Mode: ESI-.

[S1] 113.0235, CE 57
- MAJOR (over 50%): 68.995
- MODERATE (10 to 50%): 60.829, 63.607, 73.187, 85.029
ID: The ion is C5H5O3-. May be an in-source fragment. Some main peaks are unassigned, so the spectrum may be mixed. The spectrum may be mixed. Observed at 153 s.

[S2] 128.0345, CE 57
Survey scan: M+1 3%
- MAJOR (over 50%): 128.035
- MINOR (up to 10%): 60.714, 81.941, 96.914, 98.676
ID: Tentative composition C5H6NO3-. This scan alone may not settle the call. Observed at 160 s.

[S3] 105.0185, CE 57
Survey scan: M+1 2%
- MAJOR (over 50%): 105.018 [C3H5O4- precursor]
- MODERATE (10 to 50%): 59.013 [C2H3O2- (CH2O2 lost)], 72.992 [C2HO3- (CH4O lost)], 75.008 [C2H3O3- (CH2O lost)]
ID: Tentative composition C3H5O4-. Observed at 154 s.

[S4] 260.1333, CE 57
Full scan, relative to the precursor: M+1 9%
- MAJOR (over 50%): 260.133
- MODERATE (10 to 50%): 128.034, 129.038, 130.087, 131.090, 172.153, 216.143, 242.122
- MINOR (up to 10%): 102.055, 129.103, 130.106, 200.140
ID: The ion is C11H19N2O5-. What was isolated is the M+1 isotope of that ion. Observed at 157 s.

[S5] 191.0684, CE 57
- MAJOR (over 50%): 111.008 [C5H3O3- (CH8N2O2 lost)]
- MODERATE (10 to 50%): 85.029 [C4H5O2-], 87.008 [C3H3O3-]
- MINOR (up to 10%): 57.034 [C3H5O-], 129.018 [C5H5O4- (CH6N2O lost)]
ID: Tentative composition C6H11N2O5-. This scan alone may not settle the call. The spectrum may be mixed. Observed at 156 s.

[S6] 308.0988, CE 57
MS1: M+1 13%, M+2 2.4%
- MAJOR (over 50%): 128.035 [C5H6NO3-]
ID: Tentative composition C11H18NO9-. Observed at 153 s.
Chance of each structure for C11H19NO9 [M-H]-: 20% NC(CCC(=O)OC1OC(CO)C(O)C(O)C1O)C(=O)O; 80% not listed

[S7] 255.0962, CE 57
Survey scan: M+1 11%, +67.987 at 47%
- MAJOR (over 50%): 187.108 [C8H15N2O3- (CHNaO2 lost)]
- MODERATE (10 to 50%): 143.118 [C7H15N2O-]
- MINOR (up to 10%): 74.024 [C2H4NO2-], 130.087 [C6H12NO2-], 255.098
ID: C9H16N2NaO5-; most likely C8H16N2O3 as [M-H+HCOONa]-. No structure assigned. This ion alone may not settle the call. Observed at 152 s.

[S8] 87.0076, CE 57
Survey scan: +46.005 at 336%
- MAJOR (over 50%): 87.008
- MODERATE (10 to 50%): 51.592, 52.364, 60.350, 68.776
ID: Tentative composition C3H3O3-. This ion alone may not settle the call. Some main peaks are unassigned, so the spectrum may be mixed. Observed at 156 s.

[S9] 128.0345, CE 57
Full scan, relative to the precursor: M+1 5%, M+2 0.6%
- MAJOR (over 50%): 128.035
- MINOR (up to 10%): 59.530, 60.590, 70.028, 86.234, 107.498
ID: Tentative composition C5H6NO3-. May be an in-source fragment. Observed at 156 s.

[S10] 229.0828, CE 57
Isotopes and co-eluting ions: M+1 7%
- MAJOR (over 50%): 141.066 [C6H9N2O2- (C3H4O3 lost)], 185.056 [C7H9N2O4- (C2H4O lost)]
- MODERATE (10 to 50%): 82.029 [C4H4NO-], 85.039 [C3H5N2O-], 229.082 [C9H13N2O5- precursor]
- MINOR (up to 10%): 84.044 [C4H6NO-], 112.027, 113.035 [C4H5N2O2-], 113.071 [C5H9N2O-], 128.034 [C5H6NO3-]
ID: [M-H]- of C9H14N2O5; probably CC(O)C(NC(=O)C1CCC(=O)N1)C(=O)O or a near isomer. Observed at 154 s.
Chance of each structure for C9H14N2O5 [M-H]-: 72% CC(O)C(NC(=O)C1CCC(=O)N1)C(=O)O; 28% not listed

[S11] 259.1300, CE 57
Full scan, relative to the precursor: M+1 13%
- MAJOR (over 50%): 259.130 [C11H19N2O5- precursor]
- MODERATE (10 to 50%): 102.055 [C4H8NO2-], 128.034 [C5H6NO3-], 129.103 [C6H13N2O-], 130.087 [C6H12NO2-], 171.149 [C9H19N2O- (C2O4 lost)], 215.140 [C10H19N2O3- (CO2 lost)], 241.119 [C11H17N2O4- (H2O lost)]
- MINOR (up to 10%): 66.033 [C4H4N-], 82.066 [C5H8N-], 111.008 [C5H3O3-], 112.077 [C6H10NO-], 146.045 [C5H8NO4-], 154.123 [C9H16NO-], 191.019, 197.129 [C10H17N2O2- (CH2O3 lost)], 241.071
ID: [M-H]- of C11H20N2O5; a weak lead is Leu-Glu, CC(C)CC(N)C(=O)NC(CCC(=O)O)C(=O)O or something close to it. Observed at 156 s.
Chance of each structure for C11H20N2O5 [M-H]-: 10% Leu-Glu, CC(C)CC(N)C(=O)NC(CCC(=O)O)C(=O)O; 7% Isoleucylglutamate, CCC(C)C(N)C(=O)NC(CCC(=O)O)C(=O)O; 83% not listed

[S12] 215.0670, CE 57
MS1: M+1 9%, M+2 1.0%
- MAJOR (over 50%): 141.066 [C6H9N2O2- (C2H2O3 lost)], 185.056 [C7H9N2O4- (CH2O lost)], 215.067 [C8H11N2O5- precursor]
- MODERATE (10 to 50%): 82.029 [C4H4NO-], 85.040 [C3H5N2O-], 128.035 [C5H6NO3- (C3H5NO2 lost)], 153.066 [C7H9N2O2- (CH2O3 lost)], 171.077 [C7H11N2O3- (CO2 lost)]
- MINOR (up to 10%): 113.071 [C5H9N2O-], 126.055 [C6H8NO2- (C2H3NO3 lost)]
ID: [M-H]- of C8H12N2O5; probably O=C1CCC(C(=O)NC(CO)C(=O)O)N1 or a near isomer. Class: Carboxylic acids and derivatives. Observed at 157 s.
Chance of each structure for C8H12N2O5 [M-H]-: 72% O=C1CCC(C(=O)NC(CO)C(=O)O)N1; 28% not listed

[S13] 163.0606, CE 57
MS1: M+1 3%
- MAJOR (over 50%): 119.034 [C4H7O4- (C2H4O lost)], 163.061 [C6H11O5- precursor]
- MODERATE (10 to 50%): 99.008 [C4H3O3- (C2H8O2 lost)], 101.024 [C4H5O3- (C2H6O2 lost)]
- MINOR (up to 10%): 71.013 [C3H3O2- (C3H8O3 lost)], 73.028 [C3H5O2- (C3H6O3 lost)], 87.044 [C4H7O2- (C2H4O3 lost)], 117.055 [C5H9O3- (CH2O2 lost)]
ID: Tentative composition C6H11O5-. Observed at 154 s.

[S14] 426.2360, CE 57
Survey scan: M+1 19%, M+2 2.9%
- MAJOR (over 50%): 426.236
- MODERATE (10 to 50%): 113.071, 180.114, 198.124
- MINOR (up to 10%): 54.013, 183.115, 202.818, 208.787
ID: Formula: undetermined. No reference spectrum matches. Observed at 159 s.

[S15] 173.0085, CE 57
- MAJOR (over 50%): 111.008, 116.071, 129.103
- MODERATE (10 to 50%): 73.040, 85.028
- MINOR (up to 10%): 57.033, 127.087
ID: C6H5O6-; most likely C6H6O6 as [M-H]-. No structure assigned. The spectrum may be mixed. Observed at 156 s.

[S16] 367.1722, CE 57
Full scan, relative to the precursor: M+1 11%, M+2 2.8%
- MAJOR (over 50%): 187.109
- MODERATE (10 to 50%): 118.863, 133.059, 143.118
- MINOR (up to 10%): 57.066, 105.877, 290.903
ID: Losses from the precursor: C6H12O6 to 187.109. Ranked ion formulas (unconfirmed): C14H27N2O9- (score 0.17, explains 60%). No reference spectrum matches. Observed at 153 s.

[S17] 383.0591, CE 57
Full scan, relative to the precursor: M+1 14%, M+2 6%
- MAJOR (over 50%): 64.952 [HS2-], 114.055 [C5H8NO2-], 158.045 [C6H8NO4-], 192.033 [C6H10NO4S-], 224.005 [C6H10NO4S2-], 383.058 [C12H19N2O8S2- precursor]
- MODERATE (10 to 50%): 71.012 [C3H3O2-], 146.027 [C5H8NO2S-]
ID: Tentative composition C12H19N2O8S2-. Observed at 159 s.

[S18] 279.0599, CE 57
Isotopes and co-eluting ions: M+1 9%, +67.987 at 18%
- MAJOR (over 50%): 128.034 [C5H6NO3-]
- MODERATE (10 to 50%): 279.060 [C10H12N2NaO6- precursor]
ID: [M+Na-2H]- of C10H14N2O6; a weak lead is PyroGlu-Glu, O=C(O)CCC(NC(=O)C1CCC(=O)N1)C(=O)O or something close to it. This ion alone may not settle the call. Observed at 154 s.

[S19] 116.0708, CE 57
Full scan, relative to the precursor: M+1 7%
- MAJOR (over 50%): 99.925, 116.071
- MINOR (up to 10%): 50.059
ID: The ion is C5H10NO2-. This scan alone may not settle the call. Observed at 157 s.

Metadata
Mass spectrometer: Thermo Q Exactive HF hybrid Orbitrap
Material: bacterial growth medium
Run type: medium control
Medium: Brain Heart Infusion
Treatment: Venlafaxinehydrochloride
Dose: 20 µM
Sample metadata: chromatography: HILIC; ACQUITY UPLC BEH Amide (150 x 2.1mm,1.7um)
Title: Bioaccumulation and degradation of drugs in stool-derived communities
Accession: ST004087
